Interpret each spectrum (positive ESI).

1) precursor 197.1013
    197.1003 : 1000 [C6H14N4NaO2+ (precursor)]
    179.0901 : 193 [C6H12N4NaO+]
    152.9465 : 92
    151.0326 : 39
    137.0670 : 35 [C5H10N2NaO+]
    138.0466 : 29
    162.0577 : 29
    164.9671 : 25
    179.1550 : 7
Tentatively Arginine, NC(N)=NCCCC(N)C(=O)O (C6H14N4O2, [M+Na]+). Likely class: Carboxylic acids and derivatives. RT 69 s.
Ranked candidates for C6H14N4O2 [M+Na]+: Arginine, NC(N)=NCCCC(N)C(=O)O: 65%; not listed: 35%

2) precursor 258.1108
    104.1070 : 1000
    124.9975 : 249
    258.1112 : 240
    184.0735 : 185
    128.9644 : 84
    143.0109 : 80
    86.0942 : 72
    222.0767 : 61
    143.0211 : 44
Candidate ion formulas, none certain: C8H21NO6P+, score 0.12. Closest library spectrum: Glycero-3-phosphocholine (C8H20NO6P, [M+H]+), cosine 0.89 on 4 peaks; too weak to name it. RT 76 s.

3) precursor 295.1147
    211.0702 : 1000 [C9H11N2O4+]
    259.0925 : 540 [C10H15N2O6+]
    194.0443 : 325 [C9H8NO4+]
    133.0600 : 280 [C4H9N2O3+]
    81.0329 : 192 [C5H5O+]
    241.0845 : 166
    200.0551 : 150 [C8H10NO5+]
    156.0626 : 147
    145.0131 : 115 [C5H5O5+]
    86.9525 : 109
    116.0348 : 101 [C4H6NO3+]
    213.0922 : 99
    193.0620 : 92 [C9H9N2O3+]
    212.0525 : 89
    198.0378 : 87
    182.0457 : 86 [C8H8NO4+]
    120.0427 : 86
    127.0391 : 85 [C6H7O3+]
    58.0256 : 85
    179.0867 : 83
    165.0681 : 80
    167.0864 : 80
Likely formula C10H18N2O8 ([M+H]+, ion C10H19N2O8+). This scan alone may not settle the call. RT 75 s.
Ranked candidates for C10H18N2O8 [M+H]+: Fructose-asparagine, NC(=O)CC(NCC(=O)C(O)C(O)C(O)CO)C(=O)O: 27%; NC(=O)CC(NCC1(O)OCC(O)C(O)C1O)C(=O)O: 4%; NC(=O)CC(NC(C=O)C(O)C(O)C(O)CO)C(=O)O (in silico): 3%; not listed: 66%

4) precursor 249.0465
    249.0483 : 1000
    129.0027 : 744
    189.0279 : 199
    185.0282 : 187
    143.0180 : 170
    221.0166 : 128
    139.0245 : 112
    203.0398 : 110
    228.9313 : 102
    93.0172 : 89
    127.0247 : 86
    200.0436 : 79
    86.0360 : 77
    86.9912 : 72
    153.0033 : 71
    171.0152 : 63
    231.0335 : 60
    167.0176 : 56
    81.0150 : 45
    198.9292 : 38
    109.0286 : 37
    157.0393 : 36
Losses from the precursor: CH2O2 to 203.0398, CH2O2 + H2O to 185.0282. Candidate ion formulas, none certain: C6H9N4O7+, score 0.23. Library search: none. RT 71 s.

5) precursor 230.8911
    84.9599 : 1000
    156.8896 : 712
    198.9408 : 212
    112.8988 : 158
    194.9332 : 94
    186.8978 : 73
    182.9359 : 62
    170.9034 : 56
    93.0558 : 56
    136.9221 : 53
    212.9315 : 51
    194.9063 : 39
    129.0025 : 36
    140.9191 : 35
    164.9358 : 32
Likely inorganic or metal-containing ion. RT 62 s.

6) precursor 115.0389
    69.0334 : 1000 [C4H5O+]
    115.0383 : 512 [C5H7O3+ (precursor)]
    68.9816 : 481
    57.0322 : 282 [C3H5O+]
    53.0367 : 207
    58.9527 : 198
    87.0001 : 179
    97.0281 : 170 [C5H5O2+]
    71.0116 : 165 [C3H3O2+]
    85.0273 : 128 [C4H5O2+]
    55.0182 : 122 [C3H3O+]
    69.9341 : 91
    62.9813 : 91
    69.0644 : 32
Likely formula C5H6O3 ([M+H]+, ion C5H7O3+). RT 78 s.

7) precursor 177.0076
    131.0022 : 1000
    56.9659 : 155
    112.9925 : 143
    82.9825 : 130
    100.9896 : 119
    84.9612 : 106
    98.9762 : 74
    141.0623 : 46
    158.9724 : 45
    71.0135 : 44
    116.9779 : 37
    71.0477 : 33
Likely calcium adduct ion: CaC4H9O5+. RT 81 s.

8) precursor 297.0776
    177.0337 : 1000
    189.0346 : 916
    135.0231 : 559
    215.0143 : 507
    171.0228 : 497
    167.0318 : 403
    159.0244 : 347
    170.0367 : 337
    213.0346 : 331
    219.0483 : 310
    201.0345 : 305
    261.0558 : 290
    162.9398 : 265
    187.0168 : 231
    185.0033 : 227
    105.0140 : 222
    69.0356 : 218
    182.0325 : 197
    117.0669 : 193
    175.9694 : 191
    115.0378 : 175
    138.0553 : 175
Losses from the precursor: 2 H2O to 261.0558, C6H10O5 to 135.0231. Formula: undetermined. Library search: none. RT 82 s.

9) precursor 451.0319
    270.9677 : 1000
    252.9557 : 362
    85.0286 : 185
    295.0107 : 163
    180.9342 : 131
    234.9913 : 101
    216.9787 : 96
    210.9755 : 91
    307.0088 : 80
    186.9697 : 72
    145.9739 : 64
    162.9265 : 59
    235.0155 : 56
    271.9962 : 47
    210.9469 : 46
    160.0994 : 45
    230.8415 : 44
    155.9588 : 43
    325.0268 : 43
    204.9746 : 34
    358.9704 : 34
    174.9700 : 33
Likely inorganic or metal-containing ion. RT 77 s.

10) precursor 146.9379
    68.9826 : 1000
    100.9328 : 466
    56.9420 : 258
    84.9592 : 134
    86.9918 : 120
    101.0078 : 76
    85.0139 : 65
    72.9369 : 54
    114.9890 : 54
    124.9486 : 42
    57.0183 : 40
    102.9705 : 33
Likely inorganic or metal-containing ion. RT 61 s.

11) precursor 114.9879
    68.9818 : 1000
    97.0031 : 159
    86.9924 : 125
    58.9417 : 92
Likely inorganic or metal-containing ion. RT 66 s.

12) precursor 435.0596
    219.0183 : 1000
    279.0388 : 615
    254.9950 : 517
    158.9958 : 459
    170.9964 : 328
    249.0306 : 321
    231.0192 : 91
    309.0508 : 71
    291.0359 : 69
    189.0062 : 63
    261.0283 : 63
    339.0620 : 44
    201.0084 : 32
Likely metal adduct ion. RT 74 s.

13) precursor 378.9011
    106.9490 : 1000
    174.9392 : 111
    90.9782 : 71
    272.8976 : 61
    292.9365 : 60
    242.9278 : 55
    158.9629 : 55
Likely inorganic or metal-containing ion. RT 68 s.

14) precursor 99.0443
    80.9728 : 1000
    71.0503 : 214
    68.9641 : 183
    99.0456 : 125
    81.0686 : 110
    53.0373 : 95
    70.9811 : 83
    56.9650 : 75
Best ion formula, uncertain: C5H7O2+. This scan alone may not settle the call. RT 76 s.

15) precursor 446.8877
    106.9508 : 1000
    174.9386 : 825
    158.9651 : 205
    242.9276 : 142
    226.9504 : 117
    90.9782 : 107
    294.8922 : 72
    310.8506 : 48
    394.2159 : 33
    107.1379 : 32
Likely inorganic or metal-containing ion. RT 68 s.

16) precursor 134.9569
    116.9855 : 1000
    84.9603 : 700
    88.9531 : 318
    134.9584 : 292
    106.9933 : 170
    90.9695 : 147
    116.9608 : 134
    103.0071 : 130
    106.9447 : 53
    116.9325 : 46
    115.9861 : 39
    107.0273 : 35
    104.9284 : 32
Likely inorganic or metal-containing ion. RT 62 s.

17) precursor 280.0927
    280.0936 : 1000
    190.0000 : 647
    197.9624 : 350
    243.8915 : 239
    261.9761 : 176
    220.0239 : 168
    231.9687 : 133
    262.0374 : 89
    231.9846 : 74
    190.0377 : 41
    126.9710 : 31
The ion is C8H20NNaO6P+. This scan alone may not settle the call. RT 74 s.

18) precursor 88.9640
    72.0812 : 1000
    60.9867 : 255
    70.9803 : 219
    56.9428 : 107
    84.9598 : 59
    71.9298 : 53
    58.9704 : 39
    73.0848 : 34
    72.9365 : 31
Likely inorganic or metal-containing ion. This scan alone may not settle the call. RT 63 s.

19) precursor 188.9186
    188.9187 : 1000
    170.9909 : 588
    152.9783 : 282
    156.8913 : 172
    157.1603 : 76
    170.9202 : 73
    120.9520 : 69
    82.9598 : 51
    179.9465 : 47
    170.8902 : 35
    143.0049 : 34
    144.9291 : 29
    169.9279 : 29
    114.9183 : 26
Losses from the precursor: CH4O to 156.8913. Formula: undetermined. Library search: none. RT 63 s.

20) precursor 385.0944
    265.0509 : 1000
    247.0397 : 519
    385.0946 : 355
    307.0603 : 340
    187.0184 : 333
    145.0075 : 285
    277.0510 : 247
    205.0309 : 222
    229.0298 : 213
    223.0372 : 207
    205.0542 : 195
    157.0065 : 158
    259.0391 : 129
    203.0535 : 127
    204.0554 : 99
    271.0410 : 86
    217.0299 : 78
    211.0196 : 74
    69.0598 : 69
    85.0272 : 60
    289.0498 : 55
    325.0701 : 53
Candidate ion formulas, none certain: C18H17ClF3N2O2+, score 0.62. Top candidate: [M+H]+ of C18H16ClF3N2O2. Under C18H17ClF3N2O2+: fragment formulas: 325.0701 C16H13ClF3N2+, 277.0510 C14H11ClFN2O+, 271.0410 C15H9ClFN2+, 265.0509 C16H10ClN2+, 204.0554 C12H11ClN+, 157.0065 C7H6ClO2+. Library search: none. RT 72 s.

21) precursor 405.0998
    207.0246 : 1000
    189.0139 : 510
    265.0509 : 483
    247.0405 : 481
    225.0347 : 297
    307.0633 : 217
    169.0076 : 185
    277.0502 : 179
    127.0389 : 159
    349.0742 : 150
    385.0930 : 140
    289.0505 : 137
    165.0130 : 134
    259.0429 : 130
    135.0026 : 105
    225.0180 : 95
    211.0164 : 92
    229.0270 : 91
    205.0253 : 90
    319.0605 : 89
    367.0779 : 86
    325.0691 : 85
Losses from the precursor: HF to 385.0930, C6H10O4 to 259.0429, C6H12O6 to 225.0347. Formula: undetermined. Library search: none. RT 73 s.

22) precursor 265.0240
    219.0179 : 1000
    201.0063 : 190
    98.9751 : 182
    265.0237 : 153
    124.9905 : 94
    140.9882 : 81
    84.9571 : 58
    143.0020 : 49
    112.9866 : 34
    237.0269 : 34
Likely metal adduct ion. RT 70 s.

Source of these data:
Instrument: 6545 Q-TOF LC/MS
Run type: blank
Project: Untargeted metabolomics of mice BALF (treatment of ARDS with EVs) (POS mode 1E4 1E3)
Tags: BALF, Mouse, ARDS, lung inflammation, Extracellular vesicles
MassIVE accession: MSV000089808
